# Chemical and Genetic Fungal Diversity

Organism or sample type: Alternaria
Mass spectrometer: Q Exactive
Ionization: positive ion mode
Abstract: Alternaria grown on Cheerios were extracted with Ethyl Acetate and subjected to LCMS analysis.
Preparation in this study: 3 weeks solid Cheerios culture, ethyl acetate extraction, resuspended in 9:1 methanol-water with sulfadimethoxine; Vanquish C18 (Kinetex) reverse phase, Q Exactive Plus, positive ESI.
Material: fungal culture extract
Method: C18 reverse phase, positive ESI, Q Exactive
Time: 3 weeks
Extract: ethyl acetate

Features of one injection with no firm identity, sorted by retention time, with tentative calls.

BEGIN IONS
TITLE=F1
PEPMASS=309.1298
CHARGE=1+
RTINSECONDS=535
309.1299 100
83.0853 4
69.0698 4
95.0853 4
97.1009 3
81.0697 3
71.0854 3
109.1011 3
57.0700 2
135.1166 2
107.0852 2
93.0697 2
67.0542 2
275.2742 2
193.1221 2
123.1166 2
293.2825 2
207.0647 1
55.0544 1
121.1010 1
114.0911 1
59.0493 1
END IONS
Likely formula C14H22O6 ([M+Na]+, ion C14H22NaO6+).
Peak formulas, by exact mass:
  55.0544 C4H7+
  57.0700 C4H9+
  59.0493 C3H7O+
  67.0542 C5H7+
  69.0698 C5H9+
  71.0854 C5H11+
  81.0697 C6H9+
  83.0853 C6H11+
  93.0697 C7H9+
  95.0853 C7H11+
  97.1009 C7H13+
  107.0852 C8H11+
  109.1011 C8H13+
  121.1010 C9H13+
  123.1166 C9H15+
  135.1166 C10H15+
  193.1221 C12H17O2+
  207.0647 C11H11O4+
  309.1299 C14H22NaO6+ (precursor)

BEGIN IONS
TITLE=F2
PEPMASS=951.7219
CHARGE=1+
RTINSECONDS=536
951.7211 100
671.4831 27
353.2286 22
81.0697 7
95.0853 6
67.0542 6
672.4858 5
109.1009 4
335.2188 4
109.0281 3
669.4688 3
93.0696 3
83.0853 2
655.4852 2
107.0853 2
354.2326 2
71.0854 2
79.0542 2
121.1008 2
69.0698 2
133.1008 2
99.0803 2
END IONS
Ion formula probably C57H100NaO9+.
Peak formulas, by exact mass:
  67.0542 C5H7+
  69.0698 C5H9+
  71.0854 C5H11+
  79.0542 C6H7+
  81.0697 C6H9+
  83.0853 C6H11+
  93.0696 C7H9+
  95.0853 C7H11+
  99.0803 C6H11O+
  107.0853 C8H11+
  109.0281 C6H5O2+
  109.1009 C8H13+
  121.1008 C9H13+
  133.1008 C10H13+
  335.2188 C18H32NaO4+
  353.2286 C18H34NaO5+
  671.4831 C39H68NaO7+
  951.7211 C57H100NaO9+ (precursor)

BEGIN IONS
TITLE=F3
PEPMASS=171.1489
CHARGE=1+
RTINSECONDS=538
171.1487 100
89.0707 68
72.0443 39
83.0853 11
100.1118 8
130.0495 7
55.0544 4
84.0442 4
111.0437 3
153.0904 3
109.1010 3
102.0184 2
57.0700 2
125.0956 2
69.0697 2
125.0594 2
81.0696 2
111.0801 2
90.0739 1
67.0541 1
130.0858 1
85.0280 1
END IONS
[M+H]+ of C9H18N2O; best candidate, uncertain: 3-Cyclohexyl-1,1-dimethylurea, CN(C)C(=O)NC1CCCCC1.
Chance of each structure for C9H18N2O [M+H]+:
  3-Cyclohexyl-1,1-dimethylurea, CN(C)C(=O)NC1CCCCC1 0.64
  something else 0.36
Peak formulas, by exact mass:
  55.0544 C4H7+
  72.0443 C3H6NO+ (loss of C6H13N)
  83.0853 C6H11+ (loss of C3H8N2O)
  84.0442 C4H6NO+ (loss of C5H13N)
  89.0707 C3H9N2O+ (loss of C6H10)
  100.1118 C6H14N+ (loss of C3H5NO)
  109.1010 C8H13+ (loss of CH6N2O)
  171.1487 C9H19N2O+ (precursor)

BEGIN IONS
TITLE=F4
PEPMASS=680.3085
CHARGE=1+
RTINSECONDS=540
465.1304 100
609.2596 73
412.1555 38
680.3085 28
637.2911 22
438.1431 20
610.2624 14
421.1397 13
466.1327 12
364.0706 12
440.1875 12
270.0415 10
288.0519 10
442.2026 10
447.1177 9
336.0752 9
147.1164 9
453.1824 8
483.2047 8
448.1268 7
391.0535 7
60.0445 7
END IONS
Small ions: 147.1164 C11H15+, 60.0445 C2H6NO+.

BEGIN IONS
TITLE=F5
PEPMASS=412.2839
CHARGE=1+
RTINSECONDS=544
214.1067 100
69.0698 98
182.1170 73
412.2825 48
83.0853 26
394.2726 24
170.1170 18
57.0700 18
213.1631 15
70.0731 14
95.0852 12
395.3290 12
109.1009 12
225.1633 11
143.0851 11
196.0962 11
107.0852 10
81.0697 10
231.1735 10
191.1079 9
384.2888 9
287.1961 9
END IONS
Likely formula C26H37NO3 ([M+H]+, ion C26H38NO3+).
Peak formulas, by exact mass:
  57.0700 C4H9+
  69.0698 C5H9+
  81.0697 C6H9+
  83.0853 C6H11+
  95.0852 C7H11+
  107.0852 C8H11+
  109.1009 C8H13+
  143.0851 C11H11+
  170.1170 C9H16NO2+
  182.1170 C10H16NO2+
  196.0962 C10H14NO3+
  213.1631 C16H21+
  225.1633 C17H21+
  231.1735 C16H23O+
  384.2888 C25H38NO2+ (loss of CO)
  394.2726 C26H36NO2+ (loss of H2O)
  412.2825 C26H38NO3+ (precursor)

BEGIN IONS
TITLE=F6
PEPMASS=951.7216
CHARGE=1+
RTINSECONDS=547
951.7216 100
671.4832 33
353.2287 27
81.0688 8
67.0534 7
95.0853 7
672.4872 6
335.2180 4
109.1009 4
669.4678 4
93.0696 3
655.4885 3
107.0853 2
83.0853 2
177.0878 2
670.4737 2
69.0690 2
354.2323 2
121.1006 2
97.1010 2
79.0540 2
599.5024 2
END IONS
Ion formula probably C57H100NaO9+.
Peak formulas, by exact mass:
  67.0534 C5H7+
  69.0690 C5H9+
  79.0540 C6H7+
  81.0688 C6H9+
  83.0853 C6H11+
  93.0696 C7H9+
  95.0853 C7H11+
  97.1010 C7H13+
  107.0853 C8H11+
  109.1009 C8H13+
  121.1006 C9H13+
  177.0878 C9H14NaO2+
  335.2180 C18H32NaO4+
  353.2287 C18H34NaO5+
  599.5024 C39H67O4+
  655.4885 C39H68NaO6+
  669.4678 C39H66NaO7+
  671.4832 C39H68NaO7+
  951.7216 C57H100NaO9+ (precursor)

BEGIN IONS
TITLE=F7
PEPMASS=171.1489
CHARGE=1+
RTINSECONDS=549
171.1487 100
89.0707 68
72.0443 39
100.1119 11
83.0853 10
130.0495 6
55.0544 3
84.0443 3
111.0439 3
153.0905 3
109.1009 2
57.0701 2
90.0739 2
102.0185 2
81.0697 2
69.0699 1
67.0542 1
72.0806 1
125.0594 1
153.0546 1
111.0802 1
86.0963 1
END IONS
[M+H]+ of C9H18N2O; best candidate, uncertain: 3-Cyclohexyl-1,1-dimethylurea, CN(C)C(=O)NC1CCCCC1.
Chance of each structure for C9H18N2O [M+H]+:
  3-Cyclohexyl-1,1-dimethylurea, CN(C)C(=O)NC1CCCCC1 0.64
  something else 0.36
Peak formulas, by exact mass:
  55.0544 C4H7+
  72.0443 C3H6NO+ (loss of C6H13N)
  83.0853 C6H11+ (loss of C3H8N2O)
  84.0443 C4H6NO+ (loss of C5H13N)
  89.0707 C3H9N2O+ (loss of C6H10)
  100.1119 C6H14N+ (loss of C3H5NO)
  171.1487 C9H19N2O+ (precursor)

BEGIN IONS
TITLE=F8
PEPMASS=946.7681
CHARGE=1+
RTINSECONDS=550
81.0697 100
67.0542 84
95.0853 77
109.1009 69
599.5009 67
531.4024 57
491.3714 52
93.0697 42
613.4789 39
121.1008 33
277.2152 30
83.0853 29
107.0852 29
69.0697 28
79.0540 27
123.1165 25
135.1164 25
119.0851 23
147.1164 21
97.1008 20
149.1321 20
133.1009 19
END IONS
Ion formula probably C57H104NO9+.
Peak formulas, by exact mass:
  67.0542 C5H7+
  69.0697 C5H9+
  79.0540 C6H7+
  81.0697 C6H9+
  83.0853 C6H11+
  93.0697 C7H9+
  95.0853 C7H11+
  97.1008 C7H13+
  107.0852 C8H11+
  109.1009 C8H13+
  119.0851 C9H11+
  121.1008 C9H13+
  123.1165 C9H15+
  133.1009 C10H13+
  135.1164 C10H15+
  147.1164 C11H15+
  149.1321 C11H17+
  277.2152 C18H29O2+
  491.3714 C30H51O5+
  531.4024 C33H55O5+
  599.5009 C39H67O4+

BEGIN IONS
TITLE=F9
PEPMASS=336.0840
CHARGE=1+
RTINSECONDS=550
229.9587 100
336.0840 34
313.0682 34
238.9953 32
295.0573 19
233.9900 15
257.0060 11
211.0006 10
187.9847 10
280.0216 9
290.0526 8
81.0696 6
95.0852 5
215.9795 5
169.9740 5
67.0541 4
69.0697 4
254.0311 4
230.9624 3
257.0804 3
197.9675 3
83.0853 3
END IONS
Small ions: 95.0852 C7H11+, 81.0696 C6H9+.

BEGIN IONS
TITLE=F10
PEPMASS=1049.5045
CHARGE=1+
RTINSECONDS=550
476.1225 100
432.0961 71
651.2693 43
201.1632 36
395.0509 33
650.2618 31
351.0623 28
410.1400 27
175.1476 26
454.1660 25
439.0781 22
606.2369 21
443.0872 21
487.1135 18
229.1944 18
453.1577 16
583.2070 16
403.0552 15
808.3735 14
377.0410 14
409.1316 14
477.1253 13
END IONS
No annotation.

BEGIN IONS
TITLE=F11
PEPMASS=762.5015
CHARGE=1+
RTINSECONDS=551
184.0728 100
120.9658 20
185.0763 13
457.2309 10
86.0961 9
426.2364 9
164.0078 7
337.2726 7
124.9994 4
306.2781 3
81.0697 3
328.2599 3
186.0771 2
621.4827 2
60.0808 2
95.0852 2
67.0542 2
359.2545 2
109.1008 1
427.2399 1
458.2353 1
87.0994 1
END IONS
Ion formula probably C41H74NNaO8P+. Likely class: Glycerophospholipids. This scan alone may not settle the call.
Peak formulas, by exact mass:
  86.0961 C5H12N+
  164.0078 C2H8NNaO4P+
  337.2726 C21H37O3+
  426.2364 C20H38NNaO5P+
  457.2309 C21H39NaO7P+

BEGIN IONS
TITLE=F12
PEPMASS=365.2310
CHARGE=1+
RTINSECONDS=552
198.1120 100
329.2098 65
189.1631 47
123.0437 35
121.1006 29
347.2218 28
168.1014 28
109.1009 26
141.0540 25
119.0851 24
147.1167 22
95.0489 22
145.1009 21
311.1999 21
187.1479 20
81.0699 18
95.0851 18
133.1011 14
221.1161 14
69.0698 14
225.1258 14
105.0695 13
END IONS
Likely formula C21H32O5 ([M+H]+, ion C21H33O5+).
Peak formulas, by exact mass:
  69.0698 C5H9+
  81.0699 C6H9+
  95.0489 C6H7O+
  95.0851 C7H11+
  105.0695 C8H9+
  109.1009 C8H13+
  119.0851 C9H11+
  121.1006 C9H13+
  123.0437 C7H7O2+
  133.1011 C10H13+
  141.0540 C7H9O3+
  145.1009 C11H13+
  147.1167 C11H15+
  187.1479 C14H19+
  189.1631 C14H21+
  221.1161 C13H17O3+
  311.1999 C21H27O2+ (loss of 3 H2O)
  329.2098 C21H29O3+ (loss of 2 H2O)
  347.2218 C21H31O4+ (loss of H2O)

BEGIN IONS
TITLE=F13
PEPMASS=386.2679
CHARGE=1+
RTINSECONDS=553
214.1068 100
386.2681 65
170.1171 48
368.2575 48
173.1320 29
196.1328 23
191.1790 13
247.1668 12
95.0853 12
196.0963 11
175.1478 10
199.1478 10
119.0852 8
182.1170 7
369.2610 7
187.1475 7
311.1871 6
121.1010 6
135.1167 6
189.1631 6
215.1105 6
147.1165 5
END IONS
Likely formula C24H35NO3 ([M+H]+, ion C24H36NO3+).
Peak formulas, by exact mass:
  95.0853 C7H11+
  119.0852 C9H11+
  121.1010 C9H13+
  135.1167 C10H15+
  147.1165 C11H15+
  170.1171 C9H16NO2+
  173.1320 C13H17+
  175.1478 C13H19+
  182.1170 C10H16NO2+
  187.1475 C14H19+
  189.1631 C14H21+
  191.1790 C14H23+
  196.0963 C10H14NO3+
  196.1328 C11H18NO2+
  199.1478 C15H19+
  368.2575 C24H34NO2+ (loss of H2O)
  386.2681 C24H36NO3+ (precursor)

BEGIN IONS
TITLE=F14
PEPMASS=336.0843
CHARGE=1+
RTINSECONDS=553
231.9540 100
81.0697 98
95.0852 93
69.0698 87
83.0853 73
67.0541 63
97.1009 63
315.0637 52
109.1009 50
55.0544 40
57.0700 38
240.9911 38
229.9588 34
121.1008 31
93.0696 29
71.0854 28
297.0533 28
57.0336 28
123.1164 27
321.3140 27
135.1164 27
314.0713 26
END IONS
Small ions: 135.1164 C10H15+, 123.1164 C9H15+, 121.1008 C9H13+, 109.1009 C8H13+, 97.1009 C7H13+, 95.0852 C7H11+, 93.0696 C7H9+, 83.0853 C6H11+, 81.0697 C6H9+, 71.0854 C5H11+, 69.0698 C5H9+, 67.0541 C5H7+, 57.0700 C4H9+, 57.0336 C3H5O+, 55.0544 C4H7+.

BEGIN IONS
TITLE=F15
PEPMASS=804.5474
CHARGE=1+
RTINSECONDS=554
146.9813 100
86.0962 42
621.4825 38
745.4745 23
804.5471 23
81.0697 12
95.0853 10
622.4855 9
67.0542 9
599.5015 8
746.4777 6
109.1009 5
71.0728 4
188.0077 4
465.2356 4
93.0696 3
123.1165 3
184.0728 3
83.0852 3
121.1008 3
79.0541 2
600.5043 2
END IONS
Tentatively the lipid PC 36:4 (C44H80NO8P, [M+Na]+).
Peak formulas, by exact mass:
  67.0542 C5H7+
  81.0697 C6H9+
  86.0962 C5H12N+
  95.0853 C7H11+
  109.1009 C8H13+
  146.9813 C2H5NaO4P+
  599.5015 C39H67O4+
  745.4745 C41H71NaO8P+ (loss of C3H9N)
  804.5471 C44H80NNaO8P+ (precursor)

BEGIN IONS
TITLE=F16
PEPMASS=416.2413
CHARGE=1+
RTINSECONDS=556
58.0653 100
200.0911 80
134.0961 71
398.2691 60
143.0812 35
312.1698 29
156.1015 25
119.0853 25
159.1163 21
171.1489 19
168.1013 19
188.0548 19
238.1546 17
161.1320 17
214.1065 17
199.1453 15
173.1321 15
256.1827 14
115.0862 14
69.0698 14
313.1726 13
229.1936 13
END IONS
Likely formula C24H33NO5 ([M+H]+, ion C24H34NO5+). This scan alone may not settle the call.
Peak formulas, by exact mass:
  58.0653 C3H8N+
  69.0698 C5H9+
  119.0853 C9H11+
  134.0961 C9H12N+
  156.1015 C8H14NO2+
  159.1163 C12H15+
  161.1320 C12H17+
  168.1013 C9H14NO2+
  173.1321 C13H17+
  188.0548 C7H10NO5+
  200.0911 C9H14NO4+
  214.1065 C10H16NO4+
  229.1936 C17H25+

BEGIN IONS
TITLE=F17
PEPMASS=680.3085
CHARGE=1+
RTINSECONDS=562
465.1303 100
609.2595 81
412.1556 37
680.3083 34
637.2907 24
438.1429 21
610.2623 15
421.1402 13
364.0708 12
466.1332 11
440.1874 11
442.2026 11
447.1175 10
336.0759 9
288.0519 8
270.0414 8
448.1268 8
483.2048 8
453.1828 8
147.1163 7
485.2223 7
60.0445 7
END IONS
Small ions: 147.1163 C11H15+, 60.0445 C2H6NO+.

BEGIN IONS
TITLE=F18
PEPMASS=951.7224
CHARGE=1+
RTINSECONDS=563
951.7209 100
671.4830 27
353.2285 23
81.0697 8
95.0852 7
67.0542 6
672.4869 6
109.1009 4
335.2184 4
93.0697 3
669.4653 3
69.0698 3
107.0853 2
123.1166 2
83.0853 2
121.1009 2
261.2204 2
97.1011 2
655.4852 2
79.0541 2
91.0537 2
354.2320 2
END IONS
Ion formula probably C57H100NaO9+.
Peak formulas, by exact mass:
  67.0542 C5H7+
  69.0698 C5H9+
  79.0541 C6H7+
  81.0697 C6H9+
  83.0853 C6H11+
  91.0537 C7H7+
  93.0697 C7H9+
  95.0852 C7H11+
  97.1011 C7H13+
  107.0853 C8H11+
  109.1009 C8H13+
  121.1009 C9H13+
  123.1166 C9H15+
  261.2204 C18H29O+
  335.2184 C18H32NaO4+
  353.2285 C18H34NaO5+
  671.4830 C39H68NaO7+
  951.7209 C57H100NaO9+ (precursor)

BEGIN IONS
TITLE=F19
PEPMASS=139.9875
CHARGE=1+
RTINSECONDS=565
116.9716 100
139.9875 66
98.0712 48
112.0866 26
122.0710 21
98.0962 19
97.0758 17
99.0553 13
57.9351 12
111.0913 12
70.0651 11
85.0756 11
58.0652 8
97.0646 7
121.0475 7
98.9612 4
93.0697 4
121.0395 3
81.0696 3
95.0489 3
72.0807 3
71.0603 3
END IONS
Unknown.

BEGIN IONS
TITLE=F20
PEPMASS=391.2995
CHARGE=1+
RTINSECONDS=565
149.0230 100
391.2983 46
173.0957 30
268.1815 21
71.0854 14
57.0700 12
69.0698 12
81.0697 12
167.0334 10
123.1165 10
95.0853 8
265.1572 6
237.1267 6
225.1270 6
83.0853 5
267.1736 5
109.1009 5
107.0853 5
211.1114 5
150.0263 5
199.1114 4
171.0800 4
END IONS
Small ions: 123.1165 C9H15+, 109.1009 C8H13+, 107.0853 C8H11+, 95.0853 C7H11+, 83.0853 C6H11+, 81.0697 C6H9+, 71.0854 C5H11+, 69.0698 C5H9+, 57.0700 C4H9+.

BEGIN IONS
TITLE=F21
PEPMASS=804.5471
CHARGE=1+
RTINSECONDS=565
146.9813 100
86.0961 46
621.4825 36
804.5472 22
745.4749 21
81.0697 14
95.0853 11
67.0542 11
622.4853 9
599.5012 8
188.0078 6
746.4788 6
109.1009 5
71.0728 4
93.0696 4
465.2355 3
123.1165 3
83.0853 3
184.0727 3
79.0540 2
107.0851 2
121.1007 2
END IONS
Tentatively the lipid PC 36:4 (C44H80NO8P, [M+Na]+).
Peak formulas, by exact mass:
  67.0542 C5H7+
  81.0697 C6H9+
  86.0961 C5H12N+
  95.0853 C7H11+
  109.1009 C8H13+
  146.9813 C2H5NaO4P+
  188.0078 C4H8NNaO4P+
  745.4749 C41H71NaO8P+ (loss of C3H9N)
  804.5472 C44H80NNaO8P+ (precursor)

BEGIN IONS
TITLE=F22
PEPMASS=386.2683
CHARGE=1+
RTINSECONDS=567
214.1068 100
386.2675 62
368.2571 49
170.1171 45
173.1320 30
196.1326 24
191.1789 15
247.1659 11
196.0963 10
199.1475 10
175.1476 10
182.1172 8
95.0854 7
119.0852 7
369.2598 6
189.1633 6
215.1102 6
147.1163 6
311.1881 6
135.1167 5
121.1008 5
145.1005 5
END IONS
Likely formula C24H35NO3 ([M+H]+, ion C24H36NO3+).
Peak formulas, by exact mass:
  95.0854 C7H11+
  119.0852 C9H11+
  121.1008 C9H13+
  135.1167 C10H15+
  145.1005 C11H13+
  147.1163 C11H15+
  170.1171 C9H16NO2+
  173.1320 C13H17+
  175.1476 C13H19+
  182.1172 C10H16NO2+
  189.1633 C14H21+
  191.1789 C14H23+
  196.0963 C10H14NO3+
  196.1326 C11H18NO2+
  199.1475 C15H19+
  368.2571 C24H34NO2+ (loss of H2O)
  386.2675 C24H36NO3+ (precursor)
